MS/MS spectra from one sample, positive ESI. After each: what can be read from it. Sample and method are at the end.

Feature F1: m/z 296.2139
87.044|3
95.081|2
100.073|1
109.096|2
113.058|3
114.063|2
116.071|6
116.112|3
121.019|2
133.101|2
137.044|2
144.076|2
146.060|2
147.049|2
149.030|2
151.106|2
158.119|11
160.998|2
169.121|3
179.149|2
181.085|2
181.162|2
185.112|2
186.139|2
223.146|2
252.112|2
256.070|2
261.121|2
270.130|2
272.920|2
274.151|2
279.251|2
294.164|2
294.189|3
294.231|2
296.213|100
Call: By mass alone: 151.106 C5H15N2O3+, 133.101 C10H13+, 87.044 C4H7O2+. Retention 2.8 min.

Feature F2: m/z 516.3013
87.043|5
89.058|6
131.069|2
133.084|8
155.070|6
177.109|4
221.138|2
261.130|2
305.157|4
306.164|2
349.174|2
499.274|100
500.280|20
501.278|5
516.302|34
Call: Ion C22H46NO12+, likely [M+NH4]+ of C22H42O12; structure open. (p = 0.81). Retention 2.8 min.
Fragment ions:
87.043 C4H7O2+
89.058 C4H9O2+
133.084 C6H13O3+
155.070 C8H11O3+
499.274 C22H43O12+ (NH3 lost)
516.302 C22H46NO12+ (precursor)
Structure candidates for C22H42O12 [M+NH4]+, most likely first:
46% OCCOCCOCCOCCOC1COC2C(OCCOCCOCCOCCO)COC12
7% O=C(CCCCC(=O)OCCOCCOCCOCCO)OCCOCCOCCOCCO
47% other

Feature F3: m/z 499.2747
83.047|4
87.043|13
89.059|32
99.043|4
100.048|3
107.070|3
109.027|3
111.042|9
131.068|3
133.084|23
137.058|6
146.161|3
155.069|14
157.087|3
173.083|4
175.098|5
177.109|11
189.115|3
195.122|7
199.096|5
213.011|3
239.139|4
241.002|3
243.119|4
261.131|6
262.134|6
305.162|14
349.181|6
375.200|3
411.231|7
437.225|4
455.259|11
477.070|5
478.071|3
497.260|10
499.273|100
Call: Best ion formula, uncertain: C22H43O12+. (p = 0.53). Retention 2.8 min.
Fragment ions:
87.043 C4H7O2+
89.059 C4H9O2+
99.043 C5H7O2+
107.070 C4H11O3+
109.027 C6H5O2+
131.068 C6H11O3+
133.084 C6H13O3+
137.058 C8H9O2+
155.069 C8H11O3+
195.122 C8H19O5+
199.096 C10H15O4+
261.131 C12H21O6+
349.181 C16H29O8+
499.273 C22H43O12+ (precursor)
Structure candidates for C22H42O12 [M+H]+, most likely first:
32% O=C(CCCCC(=O)OCCOCCOCCOCCO)OCCOCCOCCOCCO
5% O=C(O)CCCCC(=O)OCCOCCOCCOCCOCCOCCOCCOCCO
4% CC(=O)OCCOCCOCCOCCOCCOCCOCCOCCOCCOC(C)=O
59% other

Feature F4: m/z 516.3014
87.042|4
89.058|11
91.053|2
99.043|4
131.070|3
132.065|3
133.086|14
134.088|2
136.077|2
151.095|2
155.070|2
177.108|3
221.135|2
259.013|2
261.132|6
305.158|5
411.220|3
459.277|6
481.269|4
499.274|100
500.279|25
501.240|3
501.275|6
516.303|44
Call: Ion C22H46NO12+, likely [M+NH4]+ of C22H42O12; structure open. (p = 0.80). Retention 2.8 min.
Fragment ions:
89.058 C4H9O2+
133.086 C6H13O3+
261.132 C12H21O6+
459.277 C20H43O11+ (C2H3NO lost)
499.274 C22H43O12+ (NH3 lost)
516.303 C22H46NO12+ (precursor)
Structure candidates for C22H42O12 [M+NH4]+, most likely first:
46% OCCOCCOCCOCCOC1COC2C(OCCOCCOCCOCCO)COC12
7% O=C(CCCCC(=O)OCCOCCOCCOCCO)OCCOCCOCCOCCO
47% other

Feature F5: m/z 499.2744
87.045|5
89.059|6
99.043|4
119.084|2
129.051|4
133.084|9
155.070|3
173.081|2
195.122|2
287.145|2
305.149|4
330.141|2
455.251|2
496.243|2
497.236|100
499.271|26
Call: Best ion formula, uncertain: C22H43O12+. Some main peaks are unassigned, so the spectrum may be mixed. Retention 2.8 min.

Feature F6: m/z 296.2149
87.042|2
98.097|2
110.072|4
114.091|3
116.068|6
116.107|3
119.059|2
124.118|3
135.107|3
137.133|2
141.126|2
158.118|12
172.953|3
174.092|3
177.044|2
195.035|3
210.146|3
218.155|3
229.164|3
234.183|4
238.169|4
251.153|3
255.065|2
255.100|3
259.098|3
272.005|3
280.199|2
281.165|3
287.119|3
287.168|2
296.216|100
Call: By mass alone: 137.133 C10H17+, 98.097 C6H12N+, 87.042 C4H7O2+. Retention 2.8 min.

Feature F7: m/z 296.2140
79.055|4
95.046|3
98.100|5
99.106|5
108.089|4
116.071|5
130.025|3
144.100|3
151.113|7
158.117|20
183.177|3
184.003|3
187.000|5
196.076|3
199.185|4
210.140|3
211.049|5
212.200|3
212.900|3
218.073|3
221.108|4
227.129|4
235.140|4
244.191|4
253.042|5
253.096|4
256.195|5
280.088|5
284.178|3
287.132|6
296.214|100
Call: By mass alone: 79.055 C6H7+. Retention 2.9 min.

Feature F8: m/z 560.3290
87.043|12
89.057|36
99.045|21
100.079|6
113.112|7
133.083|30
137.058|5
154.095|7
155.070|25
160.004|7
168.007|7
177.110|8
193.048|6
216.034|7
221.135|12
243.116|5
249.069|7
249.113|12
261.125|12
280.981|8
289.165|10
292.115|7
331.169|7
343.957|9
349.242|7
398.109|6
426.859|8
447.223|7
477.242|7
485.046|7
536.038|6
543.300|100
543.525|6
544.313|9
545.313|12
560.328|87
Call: Ion C24H50NO13+, likely [M+NH4]+ of C24H46O13; structure open. This scan alone may not settle the call. (p = 0.91). Retention 2.9 min.
Fragment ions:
87.043 C4H7O2+
99.045 C5H7O2+
137.058 C8H9O2+
155.070 C8H11O3+
177.110 C8H17O4+
193.048 C10H9O4+
216.034 C4H10NO9+
243.116 C19H15+
261.125 C19H17O+
292.115 C15H18NO5+
447.223 C21H35O10+
543.300 C24H47O13+ (NH3 lost)
560.328 C24H50NO13+ (precursor)

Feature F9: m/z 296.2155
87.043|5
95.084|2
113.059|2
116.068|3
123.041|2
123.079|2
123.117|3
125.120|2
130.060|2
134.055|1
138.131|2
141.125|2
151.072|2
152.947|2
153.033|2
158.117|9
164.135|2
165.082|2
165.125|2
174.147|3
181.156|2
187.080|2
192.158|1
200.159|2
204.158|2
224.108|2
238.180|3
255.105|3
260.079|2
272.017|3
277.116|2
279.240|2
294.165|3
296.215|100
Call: By mass alone: 123.117 C9H15+, 87.043 C4H7O2+. Retention 2.9 min.

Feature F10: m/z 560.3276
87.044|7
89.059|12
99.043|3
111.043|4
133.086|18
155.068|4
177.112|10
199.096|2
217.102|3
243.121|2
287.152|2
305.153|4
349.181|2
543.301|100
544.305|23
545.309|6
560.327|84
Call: Best ion formula, uncertain: C24H50NO13+. (p = 0.66). Retention 2.9 min.
Fragment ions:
87.044 C4H7O2+
89.059 C4H9O2+
133.086 C6H13O3+
155.068 C8H11O3+
177.112 C8H17O4+
543.301 C24H47O13+ (NH3 lost)
560.327 C24H50NO13+ (precursor)
Structure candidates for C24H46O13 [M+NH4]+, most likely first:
9% OCCOCCOCCOCCOCCOC1COC2C(OCCOCCOCCOCCO)COC12 (in silico)
4% OCCOCCOCCOCCOCCOC=COC=COCCOCCOCCOCCOCCO (in silico)
3% O=C(O)CCCCC(=O)OCCOCCOCCOCCOCCOCCOCCOCCOCCO
84% other

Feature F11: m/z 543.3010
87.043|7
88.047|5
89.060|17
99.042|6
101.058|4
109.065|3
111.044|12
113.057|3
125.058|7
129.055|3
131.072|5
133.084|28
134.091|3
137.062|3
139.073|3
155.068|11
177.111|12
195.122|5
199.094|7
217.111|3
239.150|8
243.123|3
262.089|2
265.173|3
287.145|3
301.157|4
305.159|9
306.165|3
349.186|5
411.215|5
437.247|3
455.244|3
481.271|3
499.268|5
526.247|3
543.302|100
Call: Ion C24H47O13+, likely [M+H]+ of C24H46O13; structure open. (p = 0.74). Retention 2.9 min.
Fragment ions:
87.043 C4H7O2+
89.060 C4H9O2+
99.042 C5H7O2+
101.058 C5H9O2+
109.065 C7H9O+
111.044 C6H7O2+
133.084 C6H13O3+
139.073 C8H11O2+
155.068 C8H11O3+
177.111 C8H17O4+
195.122 C8H19O5+
199.094 C10H15O4+
243.123 C12H19O5+
305.159 C14H25O7+
349.186 C16H29O8+
455.244 C20H39O11+ (C4H8O2 lost)
543.302 C24H47O13+ (precursor)

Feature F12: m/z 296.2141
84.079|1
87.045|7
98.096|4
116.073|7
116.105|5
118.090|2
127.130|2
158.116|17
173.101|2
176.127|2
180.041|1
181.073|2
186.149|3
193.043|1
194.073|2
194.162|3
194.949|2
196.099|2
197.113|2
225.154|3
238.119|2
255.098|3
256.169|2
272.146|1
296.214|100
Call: By mass alone: 98.096 C6H12N+, 87.045 C4H7O2+, 84.079 C5H10N+. Retention 2.9 min.

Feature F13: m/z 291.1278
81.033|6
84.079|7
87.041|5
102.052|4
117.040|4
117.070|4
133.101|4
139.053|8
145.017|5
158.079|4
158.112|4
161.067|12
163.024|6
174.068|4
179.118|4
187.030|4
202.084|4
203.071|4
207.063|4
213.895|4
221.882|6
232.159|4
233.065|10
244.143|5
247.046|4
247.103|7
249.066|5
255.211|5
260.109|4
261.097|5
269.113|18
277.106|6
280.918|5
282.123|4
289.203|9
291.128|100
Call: By mass alone: 117.070 C9H9+, 84.079 C5H10N+. Commonly read as 84.079 (lysine or pipecolate immonium), though other structures fit. Retention 2.9 min.

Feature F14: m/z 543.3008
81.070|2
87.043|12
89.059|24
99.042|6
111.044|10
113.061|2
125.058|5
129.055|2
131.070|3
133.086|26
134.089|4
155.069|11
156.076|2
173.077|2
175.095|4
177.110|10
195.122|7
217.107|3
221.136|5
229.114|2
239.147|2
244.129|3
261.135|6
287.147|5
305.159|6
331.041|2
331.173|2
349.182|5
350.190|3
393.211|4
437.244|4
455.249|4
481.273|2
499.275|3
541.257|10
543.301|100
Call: Ion C24H47O13+, likely [M+H]+ of C24H46O13; structure open. (p = 0.76). Retention 2.9 min.
Fragment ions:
81.070 C6H9+
87.043 C4H7O2+
89.059 C4H9O2+
99.042 C5H7O2+
111.044 C6H7O2+
125.058 C7H9O2+
131.070 C6H11O3+
133.086 C6H13O3+
155.069 C8H11O3+
175.095 C8H15O4+
177.110 C8H17O4+
195.122 C8H19O5+
217.107 C10H17O5+
221.136 C10H21O5+
239.147 C10H23O6+
287.147 C14H23O6+
305.159 C14H25O7+
349.182 C16H29O8+
393.211 C18H33O9+
455.249 C20H39O11+ (C4H8O2 lost)
499.275 C22H43O12+ (C2H4O lost)
543.301 C24H47O13+ (precursor)

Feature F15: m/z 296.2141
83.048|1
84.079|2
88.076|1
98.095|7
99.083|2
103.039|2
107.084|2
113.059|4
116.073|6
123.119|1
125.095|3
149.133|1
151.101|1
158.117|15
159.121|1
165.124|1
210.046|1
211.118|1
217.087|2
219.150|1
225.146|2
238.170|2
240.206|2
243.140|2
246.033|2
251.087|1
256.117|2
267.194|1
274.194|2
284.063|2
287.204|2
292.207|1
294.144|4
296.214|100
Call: By mass alone: 149.133 C11H17+, 98.095 C6H12N+, 88.076 C4H10NO+, 84.079 C5H10N+. Retention 2.9 min.

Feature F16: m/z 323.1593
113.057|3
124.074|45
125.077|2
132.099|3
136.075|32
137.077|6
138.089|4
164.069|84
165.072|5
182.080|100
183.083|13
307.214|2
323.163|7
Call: Best ion formula, uncertain: C16H23N2O5+. (p = 0.51). Retention 2.9 min.
Fragment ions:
124.074 C7H10NO+
136.075 C8H10NO+
138.089 C8H12NO+
164.069 C9H10NO2+
182.080 C9H12NO3+

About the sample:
Organism or sample type: Homo sapiens
Acquired on: maXis
Study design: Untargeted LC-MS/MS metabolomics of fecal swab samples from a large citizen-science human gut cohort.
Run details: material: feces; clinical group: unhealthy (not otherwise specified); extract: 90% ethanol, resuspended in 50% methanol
Title: AmericanGut3K dataset
Repository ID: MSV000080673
